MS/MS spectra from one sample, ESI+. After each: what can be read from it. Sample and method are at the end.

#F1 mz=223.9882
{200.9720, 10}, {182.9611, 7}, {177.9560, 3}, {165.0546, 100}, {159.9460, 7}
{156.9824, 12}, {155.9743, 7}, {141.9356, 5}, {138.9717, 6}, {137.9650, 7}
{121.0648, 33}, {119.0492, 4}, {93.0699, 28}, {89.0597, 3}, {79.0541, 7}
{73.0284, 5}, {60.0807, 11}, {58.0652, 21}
No formula scored well. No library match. The spectrum may be mixed. Elutes at 0.3 min. Collision energy 30.

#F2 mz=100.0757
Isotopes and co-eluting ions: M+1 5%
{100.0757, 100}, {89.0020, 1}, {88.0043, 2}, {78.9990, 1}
Tentative composition C5H10NO+. Elutes at 0.3 min. Collision energy 30.

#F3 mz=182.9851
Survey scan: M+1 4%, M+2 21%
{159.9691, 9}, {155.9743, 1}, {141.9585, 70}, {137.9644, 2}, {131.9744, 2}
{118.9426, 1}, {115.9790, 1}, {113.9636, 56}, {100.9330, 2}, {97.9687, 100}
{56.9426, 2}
Reads as inorganic or metal-containing ion. Confidence 0.80. Elutes at 0.3 min. Collision energy 30.

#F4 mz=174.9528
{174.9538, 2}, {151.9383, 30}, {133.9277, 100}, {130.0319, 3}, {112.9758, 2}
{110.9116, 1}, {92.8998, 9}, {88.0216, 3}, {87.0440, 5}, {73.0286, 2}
Reads as inorganic or metal-containing ion. Confidence 0.80. Elutes at 0.3 min. Collision energy 30.

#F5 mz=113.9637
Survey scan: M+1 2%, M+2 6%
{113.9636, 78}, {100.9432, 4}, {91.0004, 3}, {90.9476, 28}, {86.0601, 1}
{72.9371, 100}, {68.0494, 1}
Reads as inorganic or metal-containing ion. Confidence 0.80. Elutes at 0.3 min. Collision energy 30.

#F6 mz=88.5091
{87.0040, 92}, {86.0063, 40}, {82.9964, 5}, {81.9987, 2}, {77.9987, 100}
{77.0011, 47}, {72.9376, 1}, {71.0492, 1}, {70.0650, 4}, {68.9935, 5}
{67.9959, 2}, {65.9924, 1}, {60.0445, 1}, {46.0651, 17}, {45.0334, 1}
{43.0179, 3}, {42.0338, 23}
No formula scored well. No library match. The spectrum may be mixed. Elutes at 0.3 min. Collision energy 30.

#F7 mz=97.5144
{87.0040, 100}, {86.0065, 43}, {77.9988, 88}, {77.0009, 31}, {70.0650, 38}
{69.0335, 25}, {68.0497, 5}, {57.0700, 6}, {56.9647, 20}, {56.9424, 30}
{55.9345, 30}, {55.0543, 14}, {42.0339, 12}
No formula scored well. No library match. The spectrum may be mixed. Elutes at 0.3 min. Collision energy 30.

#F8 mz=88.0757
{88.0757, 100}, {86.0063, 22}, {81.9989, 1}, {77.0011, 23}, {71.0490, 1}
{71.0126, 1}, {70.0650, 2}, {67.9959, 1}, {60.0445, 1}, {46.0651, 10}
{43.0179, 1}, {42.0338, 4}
Ion C4H10NO+, likely [M+H]+ of C4H9NO; structure open. The spectrum may be mixed. Elutes at 0.3 min. Collision energy 30.

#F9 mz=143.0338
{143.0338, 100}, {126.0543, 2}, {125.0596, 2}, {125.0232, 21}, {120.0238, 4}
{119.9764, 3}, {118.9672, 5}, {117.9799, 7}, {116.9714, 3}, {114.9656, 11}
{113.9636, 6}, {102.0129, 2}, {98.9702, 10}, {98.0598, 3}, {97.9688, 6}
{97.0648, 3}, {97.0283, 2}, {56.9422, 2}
Ion C6H7O4+, likely [M+H]+ of C6H6O4; structure open. The spectrum may be mixed. Elutes at 0.3 min. Collision energy 30.

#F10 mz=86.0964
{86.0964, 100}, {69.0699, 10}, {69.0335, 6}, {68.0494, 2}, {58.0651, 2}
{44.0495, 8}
Ion C5H12N+, likely [M+H]+ of C5H11N; structure open. Confidence 0.76. The spectrum may be mixed. Elutes at 0.3 min. Collision energy 30.
Annotated peaks: m/z 44.0495 C2H6N+; m/z 58.0651 C3H8N+; m/z 69.0699 C5H9+; m/z 86.0964 C5H12N+ precursor

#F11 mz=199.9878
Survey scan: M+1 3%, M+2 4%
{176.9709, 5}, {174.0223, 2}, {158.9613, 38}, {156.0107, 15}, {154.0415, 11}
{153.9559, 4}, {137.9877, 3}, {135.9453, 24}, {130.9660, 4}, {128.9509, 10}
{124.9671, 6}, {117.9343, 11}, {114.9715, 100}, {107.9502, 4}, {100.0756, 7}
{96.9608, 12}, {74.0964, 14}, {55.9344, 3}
Reads as inorganic or metal-containing ion. Confidence 0.80. Elutes at 0.3 min. Collision energy 30.

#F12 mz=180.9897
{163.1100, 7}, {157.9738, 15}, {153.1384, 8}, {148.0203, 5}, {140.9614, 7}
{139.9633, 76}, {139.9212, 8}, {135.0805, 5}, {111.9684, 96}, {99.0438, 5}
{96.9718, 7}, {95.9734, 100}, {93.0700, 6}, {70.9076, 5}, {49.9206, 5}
Tentative composition C6H6KO4+. Another ion of the same compound would help confirm this. Some main peaks are unassigned, so the spectrum may be mixed. Elutes at 0.3 min. Collision energy 30.

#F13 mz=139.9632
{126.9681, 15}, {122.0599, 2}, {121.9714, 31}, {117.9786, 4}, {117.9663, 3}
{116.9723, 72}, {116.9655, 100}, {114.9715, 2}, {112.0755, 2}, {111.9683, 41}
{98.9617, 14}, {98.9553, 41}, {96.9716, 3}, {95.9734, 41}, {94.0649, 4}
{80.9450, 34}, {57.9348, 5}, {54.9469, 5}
Reads as inorganic or metal-containing ion. Confidence 0.80. The spectrum may be mixed. Elutes at 0.3 min. Collision energy 30.

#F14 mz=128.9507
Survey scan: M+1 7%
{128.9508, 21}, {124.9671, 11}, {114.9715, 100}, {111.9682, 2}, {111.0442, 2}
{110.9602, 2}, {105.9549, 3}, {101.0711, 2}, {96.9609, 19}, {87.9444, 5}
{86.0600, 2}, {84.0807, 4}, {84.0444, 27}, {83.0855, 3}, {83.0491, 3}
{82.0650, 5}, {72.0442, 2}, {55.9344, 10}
Likely iron adduct ion: FeC2H3NO2+. Confidence 0.97. Elutes at 0.3 min. Collision energy 30.

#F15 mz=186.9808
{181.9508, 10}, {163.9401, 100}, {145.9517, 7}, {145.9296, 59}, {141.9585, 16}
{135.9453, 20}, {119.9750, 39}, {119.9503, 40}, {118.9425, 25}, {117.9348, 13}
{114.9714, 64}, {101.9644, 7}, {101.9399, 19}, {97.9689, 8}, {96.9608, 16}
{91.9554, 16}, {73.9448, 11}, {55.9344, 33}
Reads as inorganic or metal-containing ion. Confidence 0.80. The spectrum may be mixed. Elutes at 0.3 min. Collision energy 30.

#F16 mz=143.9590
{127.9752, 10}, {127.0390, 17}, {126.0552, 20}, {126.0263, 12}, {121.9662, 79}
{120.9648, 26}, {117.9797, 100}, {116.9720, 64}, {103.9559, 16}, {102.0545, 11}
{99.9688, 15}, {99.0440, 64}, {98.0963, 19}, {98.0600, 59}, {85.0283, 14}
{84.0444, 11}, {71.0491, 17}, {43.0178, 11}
Precursor loses CO2 to 99.9688. No formula scored well. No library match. Elutes at 0.3 min. Collision energy 30.

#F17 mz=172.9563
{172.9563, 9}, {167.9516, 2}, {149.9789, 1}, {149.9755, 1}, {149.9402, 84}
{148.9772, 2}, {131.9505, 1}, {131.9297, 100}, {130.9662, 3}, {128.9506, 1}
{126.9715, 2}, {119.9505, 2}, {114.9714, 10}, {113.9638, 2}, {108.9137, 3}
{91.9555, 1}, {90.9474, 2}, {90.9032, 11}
Reads as inorganic or metal-containing ion. Confidence 0.80. Elutes at 0.3 min. Collision energy 30.

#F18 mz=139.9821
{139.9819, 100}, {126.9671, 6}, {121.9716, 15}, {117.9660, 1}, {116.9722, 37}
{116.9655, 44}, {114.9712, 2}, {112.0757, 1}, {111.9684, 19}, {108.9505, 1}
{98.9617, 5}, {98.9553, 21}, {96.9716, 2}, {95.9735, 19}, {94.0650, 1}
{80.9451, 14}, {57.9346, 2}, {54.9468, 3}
Reads as inorganic or metal-containing ion. Confidence 0.80. The spectrum may be mixed. Elutes at 0.4 min. Collision energy 30.

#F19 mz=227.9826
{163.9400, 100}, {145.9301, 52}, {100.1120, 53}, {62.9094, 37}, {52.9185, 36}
Reads as inorganic or metal-containing ion. Confidence 0.65. Elutes at 0.4 min. Collision energy 30.

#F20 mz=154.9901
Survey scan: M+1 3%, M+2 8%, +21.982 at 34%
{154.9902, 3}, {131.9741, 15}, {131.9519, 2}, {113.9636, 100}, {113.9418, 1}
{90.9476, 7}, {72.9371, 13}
Reads as inorganic or metal-containing ion. Confidence 0.80. Elutes at 0.4 min. Collision energy 30.

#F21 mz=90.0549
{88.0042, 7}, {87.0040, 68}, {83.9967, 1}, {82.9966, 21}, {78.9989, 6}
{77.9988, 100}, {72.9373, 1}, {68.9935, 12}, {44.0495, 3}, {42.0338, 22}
Ion formula C3H8NO2+; adduct and structure open. Some main peaks are unassigned, so the spectrum may be mixed. The spectrum may be mixed. Elutes at 0.4 min. Collision energy 30.

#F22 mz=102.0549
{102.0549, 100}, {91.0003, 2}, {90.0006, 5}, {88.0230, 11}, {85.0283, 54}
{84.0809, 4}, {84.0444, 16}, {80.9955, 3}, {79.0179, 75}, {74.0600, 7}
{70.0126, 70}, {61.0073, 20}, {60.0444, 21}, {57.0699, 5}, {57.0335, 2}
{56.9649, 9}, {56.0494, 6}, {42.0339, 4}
Ion C4H8NO2+, likely [M+H]+ of C4H7NO2; structure open. The spectrum may be mixed. Elutes at 0.4 min. Collision energy 30.

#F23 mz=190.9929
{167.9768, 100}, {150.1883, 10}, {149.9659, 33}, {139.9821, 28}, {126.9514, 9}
Reads as inorganic or metal-containing ion. Confidence 0.65. Elutes at 0.4 min. Collision energy 30.

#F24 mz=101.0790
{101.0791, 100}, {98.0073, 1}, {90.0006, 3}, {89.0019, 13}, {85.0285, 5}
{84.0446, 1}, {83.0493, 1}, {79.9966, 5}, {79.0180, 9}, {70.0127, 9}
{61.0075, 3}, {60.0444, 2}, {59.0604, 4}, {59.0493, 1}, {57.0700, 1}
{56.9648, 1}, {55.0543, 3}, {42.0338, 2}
No formula scored well. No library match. The spectrum may be mixed. Elutes at 0.4 min. Collision energy 30.

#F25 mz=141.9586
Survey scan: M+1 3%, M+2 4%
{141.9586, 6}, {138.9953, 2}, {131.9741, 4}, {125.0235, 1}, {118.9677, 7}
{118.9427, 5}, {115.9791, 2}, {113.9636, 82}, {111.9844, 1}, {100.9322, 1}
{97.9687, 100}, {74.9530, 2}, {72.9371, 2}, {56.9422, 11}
Reads as inorganic or metal-containing ion. Confidence 0.80. Elutes at 0.4 min. Collision energy 30.

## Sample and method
Sample origin: Lacticaseibacillus casei
MS platform: Thermo Orbitrap Exploris 120
Sample metadata: time: 2 hours; material: bacterial cells; treatment: hydrogen peroxide oxidative stress; method: positive ion mode, reversed phase; dose: 1.5 mM; medium: MRS; genotype: evolved strain
Title: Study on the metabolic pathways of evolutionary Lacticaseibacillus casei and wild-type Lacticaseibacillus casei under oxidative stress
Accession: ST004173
